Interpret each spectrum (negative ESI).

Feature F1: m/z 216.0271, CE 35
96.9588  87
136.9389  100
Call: Likely inorganic or metal-containing ion. The spectrum may be mixed. Retention 14.6 min.

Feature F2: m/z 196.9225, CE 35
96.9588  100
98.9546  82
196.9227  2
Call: Likely inorganic or metal-containing ion. Retention 14.6 min.

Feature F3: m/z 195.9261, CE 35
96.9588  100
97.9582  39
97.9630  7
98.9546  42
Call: Likely inorganic or metal-containing ion. Retention 14.6 min.

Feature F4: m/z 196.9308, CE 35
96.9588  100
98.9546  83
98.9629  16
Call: Likely inorganic or metal-containing ion. The spectrum may be mixed. Retention 14.7 min.

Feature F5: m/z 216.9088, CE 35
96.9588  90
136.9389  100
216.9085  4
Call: Likely inorganic or metal-containing ion. Retention 14.7 min.

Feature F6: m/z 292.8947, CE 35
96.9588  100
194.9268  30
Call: Likely inorganic or metal-containing ion. Retention 14.7 min.

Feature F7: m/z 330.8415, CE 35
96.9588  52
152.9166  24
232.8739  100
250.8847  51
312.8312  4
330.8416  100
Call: Likely inorganic or metal-containing ion. Retention 14.7 min.

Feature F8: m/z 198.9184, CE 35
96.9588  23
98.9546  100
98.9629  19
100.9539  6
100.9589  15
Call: Likely inorganic or metal-containing ion. Retention 14.7 min.

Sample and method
MS platform: Q Exactive
Study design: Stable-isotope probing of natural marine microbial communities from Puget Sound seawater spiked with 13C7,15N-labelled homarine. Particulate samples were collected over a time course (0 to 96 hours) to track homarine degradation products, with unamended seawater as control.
Preparation in this study: Particulate cells on PVDF filters extracted by mechanical and chemical disruption; ZIC-pHILIC column, polarity switching, Q Exactive HF-X Orbitrap, DDA, 60,000 resolution, m/z 60-900.
Material: marine particulate matter on filter
Latitude and longitude as deposited: 48.15 N, 123.01 W
Treatment: 13C7,15N-labelled homarine
Time: 48 hours
Dose: 90 nM
Setting: Puget Sound seawater, 8 m depth, summer
Method: HILIC negative mode DDA
Title: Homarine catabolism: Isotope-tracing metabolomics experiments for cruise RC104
